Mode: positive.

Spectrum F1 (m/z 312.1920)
[169.1337, 100](C9H17N2O+) [197.1286, 59](C10H17N2O2+) [116.0707, 23](C5H10NO2+) [312.1911, 7](C15H26N3O4+ precursor) [215.1393, 5](C10H19N2O3+) [170.1370, 4] [198.1321, 3] [199.1078, 2] [209.1650, 2]
Interpretation: Tentatively Pro-Val-Pro, CC(C)C(NC(=O)C1CCCN1)C(=O)N1CCCC1C(=O)O or a related isomer (C15H25N3O4, [M+H]+). Estimated probability 0.52. RT = 1.8 min.
Possible structures for C15H25N3O4 [M+H]+ (probability): Pro-Val-Pro, CC(C)C(NC(=O)C1CCCN1)C(=O)N1CCCC1C(=O)O (0.30); Val-pro-pro, CC(C)C(N)C(=O)N1CCCC1C(=O)N1CCCC1C(=O)O (0.11); not listed (0.59)

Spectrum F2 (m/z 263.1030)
[245.0923, 100](C13H13N2O3+) [203.0815, 60](C11H11N2O2+) [175.0867, 22](C10H11N2O+) [130.0652, 8](C9H8N+) [246.0959, 8] [116.0707, 8](C5H10NO2+) [120.0809, 7](C8H10N+) [263.1029, 7](C13H15N2O4+ precursor) [204.0851, 4] [219.0766, 3] [157.0762, 3] [158.0602, 3]
Interpretation: Tentatively O=C(O)CC1NC(=O)C(Cc2ccccc2)NC1=O or a related isomer (C13H14N2O4, [M+H]+). Estimated probability 0.65. RT = 1.8 min.
Possible structures for C13H14N2O4 [M+H]+ (probability): O=C(O)CC1NC(=O)C(Cc2ccccc2)NC1=O (0.65); not listed (0.35)

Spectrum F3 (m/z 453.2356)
[209.1286, 100](C11H17N2O2+) [153.1388, 90](C9H17N2+) [181.1337, 83](C10H17N2O+) [227.1392, 51](C11H19N2O3+) [257.1135, 34](C11H17N2O5+) [210.1322, 7] [182.1371, 5] [453.2337, 4](C21H33N4O7+ precursor) [154.1420, 4] [116.0707, 3] [110.0715, 3] [182.0813, 3] [129.1024, 3] [136.0758, 3] [228.1422, 3] [258.1169, 3] [156.0770, 3] [100.0394, 2] [165.0549, 2]
Interpretation: Likely formula C21H32N4O7 ([M+H]+, ion C21H33N4O7+). Estimated probability 0.85. RT = 1.9 min

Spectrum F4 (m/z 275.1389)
[275.1392, 100](C15H19N2O3+ precursor) [215.0818, 17](C12H11N2O2+) [193.9301, 14] [211.9407, 11] [178.0864, 7](C10H12NO2+) [130.0864, 6](C6H12NO2+) [132.0808, 4](C9H10N+) [202.0863, 4](C12H12NO2+) [130.0652, 4](C9H8N+) [216.0853, 4] [113.9639, 4] [159.0919, 4](C10H11N2+) [187.1253, 4] [211.9309, 3] [209.1199, 3] [100.0394, 2](C4H6NO2+) [247.1081, 2](C13H15N2O3+) [246.0762, 2] [116.0707, 2](C5H10NO2+) [128.1070, 2](C7H14NO+) [229.1336, 2](C14H17N2O+) [230.0814, 2](C13H12NO3+)
Interpretation: Likely formula C15H18N2O3 ([M+H]+, ion C15H19N2O3+). This scan alone may not settle the call. Estimated probability 0.72. RT = 1.9 min

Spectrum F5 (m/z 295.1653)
[232.0970, 100](C13H14NO3+) [182.0813, 95](C9H12NO3+) [136.0758, 91](C8H10NO+) [165.0548, 69](C9H9O3+) [102.0914, 68](C5H12NO+) [295.1654, 41](C15H23N2O4+ precursor) [278.1024, 16] [113.9638, 12] [115.0390, 10](C5H7O3+) [260.0922, 9] [249.1597, 8](C14H21N2O2+) [250.1074, 7](C13H16NO4+) [231.1128, 7](C13H15N2O2+) [129.1024, 7](C6H13N2O+) [248.1392, 7] [147.0442, 6](C9H7O2+) [120.0809, 5](C8H10N+) [276.1344, 5] [254.1023, 5] [123.0440, 5](C7H7O2+) [119.0491, 5](C8H7O+) [114.0551, 5](C5H8NO2+)
Interpretation: Tentatively H-Tyr-Leu-OH, CC(C)CC(NC(=O)C(N)Cc1ccc(O)cc1)C(=O)O or a related isomer (C15H22N2O4, [M+H]+). Estimated probability 0.67. RT = 1.9 min

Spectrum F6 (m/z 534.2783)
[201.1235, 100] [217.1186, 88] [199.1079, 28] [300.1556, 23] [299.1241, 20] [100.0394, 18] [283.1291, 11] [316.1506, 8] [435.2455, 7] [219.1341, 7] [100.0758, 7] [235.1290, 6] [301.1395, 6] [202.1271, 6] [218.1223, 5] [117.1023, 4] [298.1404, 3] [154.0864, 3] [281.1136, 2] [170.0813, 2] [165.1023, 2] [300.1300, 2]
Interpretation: Low-mass fragments fit 100.0758 C5H10NO+, 100.0394 C4H6NO2+. RT = 2.0 min

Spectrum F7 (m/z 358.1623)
[226.1189, 100](C10H16N3O3+) [132.1020, 94](C6H14NO2+) [209.0559, 93](C9H9N2O4+) [294.1451, 68](C14H20N3O4+) [227.0665, 57](C9H11N2O5+) [312.1560, 51](C14H22N3O5+) [247.1293, 46](C10H19N2O5+) [103.0391, 43](C4H7O3+) [133.0861, 28](C6H13O3+) [181.0609, 27](C8H9N2O3+) [180.1133, 23](C9H14N3O+) [201.1235, 23](C9H17N2O3+) [266.1503, 21](C13H20N3O3+) [116.0707, 20](C5H10NO2+) [238.1078, 14](C12H16NO4+) [215.1393, 11](C10H19N2O3+) [199.0714, 10](C8H11N2O4+) [129.1024, 10](C6H13N2O+) [140.0706, 9](C7H10NO2+) [229.1550, 9](C11H21N2O3+) [155.0816, 9](C7H11N2O2+) [139.0502, 8](C6H7N2O2+)
Interpretation: Likely formula C15H23N3O7 ([M+H]+, ion C15H24N3O7+). Estimated probability 0.81. RT = 2.0 min

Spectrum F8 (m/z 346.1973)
[201.1235, 100](C9H17N2O3+) [247.1291, 20](C10H19N2O5+) [187.1078, 15](C8H15N2O3+) [229.1186, 12](C10H17N2O4+) [215.1028, 7](C9H15N2O4+) [202.1269, 6] [200.0530, 4] [155.1180, 4](C8H15N2O+) [132.1020, 3] [118.0864, 3] [183.1129, 3] [185.1650, 3] [116.0707, 3] [120.0808, 2] [169.0973, 2] [188.0683, 2] [283.1081, 2]
Interpretation: Tentatively Leu-Asp-Val, CC(C)CC(N)C(=O)NC(CC(=O)O)C(=O)NC(C(=O)O)C(C)C or a related isomer (C15H27N3O6, [M+H]+). Estimated probability 0.52. RT = 2.0 min.
Possible structures for C15H27N3O6 [M+H]+ (probability): Asp-Ile-Val, CCC(C)C(NC(=O)C(N)CC(=O)O)C(=O)NC(C(=O)O)C(C)C (0.04); Asp-Leu-Val, CC(C)CC(NC(=O)C(N)CC(=O)O)C(=O)NC(C(=O)O)C(C)C (0.03); Leu-Asp-Val, CC(C)CC(N)C(=O)NC(CC(=O)O)C(=O)NC(C(=O)O)C(C)C (0.03); not listed (0.90)

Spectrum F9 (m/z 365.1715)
[305.1499, 100](C16H21N2O4+) [365.1707, 93](C18H25N2O6+ precursor) [112.0758, 72](C6H10NO+) [172.0970, 62](C8H14NO3+) [329.1498, 44](C18H21N2O4+) [263.1393, 33](C14H19N2O3+) [234.0400, 24](C11H8NO5+) [120.0809, 18](C8H10N+) [166.0865, 18](C9H12NO2+) [268.1181, 15](C13H18NO5+) [132.0656, 14](C5H10NO3+) [283.1083, 12](C16H15N2O3+) [347.1596, 11](C18H23N2O5+) [164.0709, 11](C9H10NO2+) [306.1532, 11] [136.0759, 8](C8H10NO+) [171.0766, 7](C7H11N2O3+) [259.1446, 6](C15H19N2O2+) [116.0708, 6](C5H10NO2+) [208.0973, 6](C11H14NO3+) [129.1022, 5](C6H13N2O+) [205.0976, 4](C11H13N2O2+)
Interpretation: Ion formula probably C18H25N2O6+. This scan alone may not settle the call. Estimated probability 0.75. RT = 2.0 min

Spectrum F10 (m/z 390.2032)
[217.1339, 100](C13H17N2O+) [293.1498, 63](C15H21N2O4+) [245.1288, 57](C14H17N2O2+) [273.1237, 53](C15H17N2O3+) [148.0758, 40](C9H10NO+) [136.0758, 36](C8H10NO+) [390.2031, 29](C20H28N3O5+ precursor) [116.0708, 10](C5H10NO2+) [231.1344, 9](C10H19N2O4+) [130.0863, 7](C6H12NO2+) [132.0657, 7](C5H10NO3+) [120.0809, 7](C8H10N+) [218.1373, 6] [245.1498, 6](C11H21N2O4+) [246.1330, 6] [294.1532, 6] [166.0865, 6](C9H12NO2+) [100.0758, 5](C5H10NO+) [100.0395, 5](C4H6NO2+) [129.1024, 5](C6H13N2O+) [102.0550, 4](C4H8NO2+) [213.1235, 4](C10H17N2O3+)
Interpretation: Likely formula C20H27N3O5 ([M+H]+, ion C20H28N3O5+). Estimated probability 0.81. RT = 2.0 min

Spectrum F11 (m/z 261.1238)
[261.1235, 100](C14H17N2O3+ precursor) [120.0809, 71](C8H10N+) [215.1182, 41](C13H15N2O+) [187.1231, 20](C12H15N2+) [233.1287, 17](C13H17N2O2+) [168.1021, 14](C9H14NO2+) [243.0766, 13] [243.1129, 8](C14H15N2O2+) [170.0966, 4](C12H12N+) [216.1222, 3] [158.1178, 3] [121.0842, 3] [169.1054, 2] [199.0867, 2] [216.1026, 2]
Interpretation: [M+H]+ of C14H16N2O3; probably cyclo(-L-Phe-D-6-Hyp), O=C1C(Cc2ccccc2)N=C(O)C2(O)CCCN12 or a near isomer. Estimated probability 0.70. RT = 2.1 min.
Possible structures for C14H16N2O3 [M+H]+ (probability): cyclo(Phe-4-Hyp), O=C1C(Cc2ccccc2)N=C(O)C2CC(O)CN12 (0.30); cyclo(-L-Phe-D-6-Hyp), O=C1C(Cc2ccccc2)N=C(O)C2(O)CCCN12 (0.22); O=C1NC(Cc2ccccc2)C(=O)N2CCC(O)C12 (0.08); 3S-hydroxylcyclo(S-Pro-S-Phe), O=C1NC(Cc2ccccc2)C(=O)N2C(O)CCC12 (0.06); not listed (0.34)

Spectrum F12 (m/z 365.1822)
[200.1030, 100](C8H14N3O3+) [365.1824, 31](C17H25N4O5+ precursor) [218.1138, 12](C8H16N3O4+) [140.0706, 6](C7H10NO2+) [305.1498, 5](C16H21N2O4+) [201.1066, 4] [141.0547, 2]
Interpretation: Likely formula C17H24N4O5 ([M+H]+, ion C17H25N4O5+). Estimated probability 0.71. RT = 2.1 min

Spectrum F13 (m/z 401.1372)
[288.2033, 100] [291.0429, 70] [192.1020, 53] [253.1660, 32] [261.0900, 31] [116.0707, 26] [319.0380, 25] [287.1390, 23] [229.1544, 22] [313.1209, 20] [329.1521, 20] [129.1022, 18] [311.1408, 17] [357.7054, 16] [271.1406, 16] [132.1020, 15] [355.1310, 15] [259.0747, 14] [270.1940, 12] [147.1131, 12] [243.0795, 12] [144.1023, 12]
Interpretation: Probably not a sample metabolite as such: iron adduct ion, FeC16H29N2O6+. This scan alone may not settle the call. Estimated probability 0.78. RT = 2.2 min

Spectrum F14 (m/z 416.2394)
[128.1071, 100](C7H14NO+) [243.1343, 73](C11H19N2O4+) [197.1287, 58](C10H17N2O2+) [132.1021, 43](C6H14NO2+) [174.1127, 43](C8H16NO3+) [156.1022, 31](C8H14NO2+) [225.1236, 8](C11H17N2O3+) [244.1380, 5] [129.1103, 4] [198.1322, 4] [201.1236, 3] [116.0708, 3] [175.1157, 2] [129.0660, 2] [141.0659, 2] [129.1025, 2]
Interpretation: Likely formula C19H33N3O7 ([M+H]+, ion C19H34N3O7+). Estimated probability 0.80. RT = 2.2 min

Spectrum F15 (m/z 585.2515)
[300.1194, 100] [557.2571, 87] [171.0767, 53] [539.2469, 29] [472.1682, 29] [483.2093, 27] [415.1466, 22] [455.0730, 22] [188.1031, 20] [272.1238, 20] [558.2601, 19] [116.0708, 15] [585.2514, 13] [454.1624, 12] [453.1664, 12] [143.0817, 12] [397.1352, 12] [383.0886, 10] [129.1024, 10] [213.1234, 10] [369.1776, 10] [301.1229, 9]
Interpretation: Losses from the precursor: CO to 557.2571, CH2O2 to 539.2469. Low-mass fragments fit 171.0767 C7H11N2O3+, 143.0817 C6H11N2O2+, 129.1024 C6H13N2O+, 116.0708 C5H10NO2+. Ranked ion formulas (unconfirmed): C24H37N6O11+ (score 0.47, explains 87%). RT = 2.2 min

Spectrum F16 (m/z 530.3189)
[237.1600, 100](C13H21N2O2+) [155.1180, 95](C8H15N2O+) [254.1865, 74](C13H24N3O2+) [486.3296, 62](C23H44N5O6+) [212.1395, 61](C10H18N3O2+) [239.1392, 57](C12H19N2O3+) [355.2340, 48] [367.2708, 42] [256.1658, 38](C12H22N3O3+) [296.1972, 34](C15H26N3O3+) [129.1023, 30](C6H13N2O+) [221.1289, 28](C12H17N2O2+) [284.1971, 25](C14H26N3O3+) [185.1286, 23](C9H17N2O2+) [311.2083, 21](C15H27N4O3+) [282.1814, 18](C14H24N3O3+) [487.3329, 17] [183.1129, 16](C9H15N2O2+) [116.0706, 14](C5H10NO2+) [199.1441, 13](C10H19N2O2+) [137.1071, 13](C8H13N2+) [203.1027, 13](C8H15N2O4+)
Interpretation: Likely formula C12H20N2O4 ([2M+NH4]+, ion C24H44N5O8+). This ion alone may not settle the call. Estimated probability 0.86. RT = 2.2 min

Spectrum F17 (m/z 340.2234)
[167.1544, 100](C10H19N2+) [195.1493, 85](C11H19N2O+) [223.1443, 84](C12H19N2O2+) [243.1705, 28](C12H23N2O3+) [340.2233, 21](C17H30N3O4+ precursor) [168.1577, 7] [224.1478, 7] [196.1528, 5] [100.0757, 3] [224.0919, 2]
Interpretation: Ion formula probably C17H30N3O4+. Estimated probability 0.78. RT = 2.2 min

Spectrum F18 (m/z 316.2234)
[171.1494, 100](C9H19N2O+) [199.1443, 42](C10H19N2O2+) [217.1550, 27](C10H21N2O3+) [275.1393, 17] [298.0713, 12] [158.1178, 12](C8H16NO2+) [172.1527, 6] [116.0707, 5](C5H10NO2+) [280.0606, 5] [299.1394, 5] [114.0664, 4] [132.1019, 3] [200.1480, 3] [199.1078, 3] [275.0411, 3] [118.0863, 3] [273.1242, 2] [140.0708, 2] [120.0808, 2] [276.1430, 2] [299.0742, 2] [129.1023, 2]
Interpretation: Tentatively CC(C)C(N)C(=O)NC(C(=O)NC(C(=O)O)C(C)C)C(C)C or a related isomer (C15H29N3O4, [M+H]+). Estimated probability 0.68. RT = 2.3 min.
Possible structures for C15H29N3O4 [M+H]+ (probability): CC(C)C(N)C(=O)NC(C(=O)NC(C(=O)O)C(C)C)C(C)C (0.68); not listed (0.32)

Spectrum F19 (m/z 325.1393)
[191.0817, 100](C10H11N2O2+) [307.1292, 69](C15H19N2O5+) [325.1393, 35](C15H21N2O6+ precursor) [192.0851, 6] [308.1324, 6] [289.1187, 6](C15H17N2O4+) [175.0868, 5](C10H11N2O+) [212.0532, 4] [132.0656, 4] [120.0809, 3] [209.0921, 3] [189.9952, 3] [116.0706, 2] [307.1773, 2] [117.0546, 2]
Interpretation: Tentatively Quinoxalinedione + 2Methyl +, Cc1cc2[nH]c(=O)c(=O)n(CC(O)C(O)C(O)CO)c2cc1C (C15H20N2O6, [M+H]+). Likely class: Diazanaphthalenes. Estimated probability 0.56. RT = 2.3 min.
Possible structures for C15H20N2O6 [M+H]+ (probability): Quinoxalinedione + 2Methyl +, Cc1cc2[nH]c(=O)c(=O)n(CC(O)C(O)C(O)CO)c2cc1C (0.56); CC1NC(=O)c2ccccc2N(CC(O)C(O)C(O)CO)C1=O (0.04); Cc1cc2[nH]c(=O)c(=O)[nH]c2c(CC(O)C(O)C(O)CO)c1C (0.04); not listed (0.36)

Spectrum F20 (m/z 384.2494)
[211.1443, 100](C11H19N2O2+) [128.1071, 19](C7H14NO+) [174.1127, 12](C8H16NO3+) [132.1020, 12](C6H14NO2+) [156.1022, 7](C8H14NO2+) [212.1479, 5] [238.0938, 5] [183.1493, 3]
Interpretation: Likely formula C19H33N3O5 ([M+H]+, ion C19H34N3O5+). This scan alone may not settle the call. Estimated probability 0.88. RT = 2.3 min

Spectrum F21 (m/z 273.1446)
[211.1443, 100](C11H19N2O2+) [142.0864, 27](C7H12NO2+) [114.0914, 21](C6H12NO+) [155.0816, 19](C7H11N2O2+) [229.1549, 15](C11H21N2O3+) [132.1020, 10](C6H14NO2+) [113.0710, 9](C5H9N2O+) [165.1388, 8](C10H17N2+) [141.0659, 8](C6H9N2O2+) [137.0710, 7](C7H9N2O+) [174.1126, 6](C8H16NO3+) [109.0761, 6](C6H9N2+) [212.1478, 5] [182.1177, 5](C10H16NO2+) [228.1233, 4] [128.1070, 3] [139.1230, 3] [209.1286, 3] [167.1544, 3] [273.1451, 2](C12H21N2O5+ precursor) [150.1279, 2]
Interpretation: Likely formula C12H20N2O5 ([M+H]+, ion C12H21N2O5+). Estimated probability 0.74. RT = 2.3 min

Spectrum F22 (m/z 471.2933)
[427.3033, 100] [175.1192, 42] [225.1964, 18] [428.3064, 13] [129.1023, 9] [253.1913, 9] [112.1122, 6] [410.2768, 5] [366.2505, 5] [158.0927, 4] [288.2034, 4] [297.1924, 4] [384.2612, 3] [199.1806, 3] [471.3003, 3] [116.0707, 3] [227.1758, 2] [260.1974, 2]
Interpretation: Losses from the precursor: CO2 to 427.3033. Low-mass fragments fit 129.1023 C6H13N2O+, 112.1122 C7H14N+. Ranked ion formulas (unconfirmed): C21H39N6O6+ (score 0.13, explains 93%). RT = 2.3 min

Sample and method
Source: Chitinophaga sp. YR573
Acquired on: Q Exactive
Sample metadata: material: culture supernatant; medium: R2A; extract: methanol-water (1:1); method: C18 reverse phase, positive mode, Q Exactive; strain: Chitinophaga sp. YR573
Title: Populus trees 153 microbial isolates
Tags: Populus tree, Plant-microbiome
